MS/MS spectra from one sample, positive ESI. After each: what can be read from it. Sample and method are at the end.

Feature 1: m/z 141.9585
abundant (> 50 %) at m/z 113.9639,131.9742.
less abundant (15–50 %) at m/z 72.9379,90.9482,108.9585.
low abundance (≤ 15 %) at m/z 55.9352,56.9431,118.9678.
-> Likely inorganic or metal-containing ion. It comes off at 855 s.

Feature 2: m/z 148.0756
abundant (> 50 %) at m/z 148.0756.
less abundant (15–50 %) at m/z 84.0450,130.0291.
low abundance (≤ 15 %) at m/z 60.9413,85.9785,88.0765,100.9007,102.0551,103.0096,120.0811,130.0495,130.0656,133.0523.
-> Ion C9H10NO+, likely [M+H]+ of C9H9NO; structure open. It comes off at 833 s.

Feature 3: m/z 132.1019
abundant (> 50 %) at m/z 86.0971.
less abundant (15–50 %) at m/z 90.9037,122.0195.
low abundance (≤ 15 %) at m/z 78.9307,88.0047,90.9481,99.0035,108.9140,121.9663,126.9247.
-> Tentatively Leucine, CC(C)CC(N)C(=O)O or a related isomer (C6H13NO2, [M+H]+). Likely class: Carboxylic acids and derivatives. It comes off at 847 s.
Chance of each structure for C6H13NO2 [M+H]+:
Leucine, CC(C)CC(N)C(=O)O: 56%
Isoleucine, CCC(C)C(N)C(=O)O: 10%
none of these: 34%
Peak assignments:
86.0971 = C5H12N+ (loss of CH2O2)

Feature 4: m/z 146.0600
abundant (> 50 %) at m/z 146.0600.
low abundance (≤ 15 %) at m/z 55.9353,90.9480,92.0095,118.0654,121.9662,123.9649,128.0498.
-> The ion is C9H8NO+. It comes off at 848 s.

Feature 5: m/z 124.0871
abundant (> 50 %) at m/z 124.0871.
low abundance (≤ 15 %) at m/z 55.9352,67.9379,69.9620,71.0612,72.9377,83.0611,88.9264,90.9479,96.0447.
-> Tentative composition C6H10N3+. A better scan would help confirm this. It comes off at 851 s.

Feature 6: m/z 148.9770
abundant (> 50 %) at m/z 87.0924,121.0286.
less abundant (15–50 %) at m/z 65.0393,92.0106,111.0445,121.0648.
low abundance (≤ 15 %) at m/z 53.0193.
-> No confident formula. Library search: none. It comes off at 854 s.

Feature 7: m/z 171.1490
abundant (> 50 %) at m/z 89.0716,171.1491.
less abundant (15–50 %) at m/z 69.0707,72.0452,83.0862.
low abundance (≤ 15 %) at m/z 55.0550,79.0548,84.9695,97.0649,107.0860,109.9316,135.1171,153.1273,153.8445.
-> Tentatively 3-Cyclohexyl-1,1-dimethylurea, CN(C)C(=O)NC1CCCCC1 (C9H18N2O, [M+H]+). It comes off at 850 s.
Chance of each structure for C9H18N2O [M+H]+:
3-Cyclohexyl-1,1-dimethylurea, CN(C)C(=O)NC1CCCCC1: 59%
none of these: 41%
Peak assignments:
171.1491 = C9H19N2O+ (precursor)
107.0860 = C8H11+ (loss of CH8N2O)
97.0649 = C6H9O+ (loss of C3H10N2)
89.0716 = C3H9N2O+ (loss of C6H10)
83.0862 = C6H11+ (loss of C3H8N2O)
79.0548 = C6H7+ (loss of C3H12N2O)
72.0452 = C3H6NO+ (loss of C6H13N)
69.0707 = C5H9+
55.0550 = C4H7+

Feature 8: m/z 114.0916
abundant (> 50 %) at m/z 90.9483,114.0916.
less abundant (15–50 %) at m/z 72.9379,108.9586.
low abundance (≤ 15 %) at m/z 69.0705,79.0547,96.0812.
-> Tentative composition C6H12NO+. Some main peaks are unassigned, so the spectrum may be mixed. It comes off at 842 s.

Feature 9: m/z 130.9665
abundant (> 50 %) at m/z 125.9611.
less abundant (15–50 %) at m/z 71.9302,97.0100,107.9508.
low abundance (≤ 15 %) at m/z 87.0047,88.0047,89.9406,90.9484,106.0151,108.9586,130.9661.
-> Likely inorganic or metal-containing ion. It comes off at 844 s.

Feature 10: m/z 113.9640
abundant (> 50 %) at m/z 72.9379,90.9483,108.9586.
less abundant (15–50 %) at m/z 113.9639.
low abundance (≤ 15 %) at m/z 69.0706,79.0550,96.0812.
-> Probably not a sample metabolite as such: iron adduct ion, FeC2H4NO+. It comes off at 841 s.

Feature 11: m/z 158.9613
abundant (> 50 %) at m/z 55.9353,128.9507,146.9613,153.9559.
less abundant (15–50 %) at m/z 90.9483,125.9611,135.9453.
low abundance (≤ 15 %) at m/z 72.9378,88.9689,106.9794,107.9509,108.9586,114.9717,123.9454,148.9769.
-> Likely inorganic or metal-containing ion. It comes off at 843 s.

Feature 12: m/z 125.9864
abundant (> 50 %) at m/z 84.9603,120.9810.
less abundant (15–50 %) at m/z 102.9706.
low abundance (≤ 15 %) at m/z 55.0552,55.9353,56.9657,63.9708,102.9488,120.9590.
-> Likely inorganic or metal-containing ion. It comes off at 844 s.

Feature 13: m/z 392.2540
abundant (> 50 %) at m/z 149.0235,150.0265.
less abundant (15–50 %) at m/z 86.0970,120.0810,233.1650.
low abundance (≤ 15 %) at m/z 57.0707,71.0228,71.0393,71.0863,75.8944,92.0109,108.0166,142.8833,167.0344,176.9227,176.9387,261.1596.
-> Tentatively Leu-Leu-Phe, CC(C)CC(N)C(=O)NC(CC(C)C)C(=O)NC(Cc1ccccc1)C(=O)O or a related isomer (C21H33N3O4, [M+H]+). Likely class: Polypeptides. A better scan would help confirm this. It comes off at 853 s.
Chance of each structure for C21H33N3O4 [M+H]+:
Leu-Leu-Phe, CC(C)CC(N)C(=O)NC(CC(C)C)C(=O)NC(Cc1ccccc1)C(=O)O: 21%
Leu-Ile-Phe, CCC(C)C(NC(=O)C(N)CC(C)C)C(=O)NC(Cc1ccccc1)C(=O)O: 9%
Ile-Leu-Phe, CCC(C)C(N)C(=O)NC(CC(C)C)C(=O)NC(Cc1ccccc1)C(=O)O: 5%
Ile-Ile-Phe, CCC(C)C(N)C(=O)NC(C(=O)NC(Cc1ccccc1)C(=O)O)C(C)CC: 5%
none of these: 60%
Peak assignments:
261.1596 = C15H21N2O2+
233.1650 = C14H21N2O+
167.0344 = C8H7O4+
149.0235 = C8H5O3+
120.0810 = C8H10N+
86.0970 = C5H12N+
71.0863 = C5H11+
57.0707 = C4H9+

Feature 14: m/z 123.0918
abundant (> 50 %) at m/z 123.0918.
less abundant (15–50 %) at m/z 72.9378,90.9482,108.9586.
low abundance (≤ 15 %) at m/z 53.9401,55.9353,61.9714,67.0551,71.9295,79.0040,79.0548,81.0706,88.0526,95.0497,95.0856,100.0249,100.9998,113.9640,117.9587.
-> Tentative composition C7H11N2+. This spectrum alone may not be enough to confirm it. It comes off at 839 s.

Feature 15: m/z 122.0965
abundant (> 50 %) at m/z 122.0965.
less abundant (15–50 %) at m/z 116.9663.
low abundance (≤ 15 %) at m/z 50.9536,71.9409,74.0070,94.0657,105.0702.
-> Tentative composition C8H12N+. It comes off at 856 s.

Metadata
MS platform: Q Exactive
Material: sewage sludge
Method: iterative inclusion list acquisition
Data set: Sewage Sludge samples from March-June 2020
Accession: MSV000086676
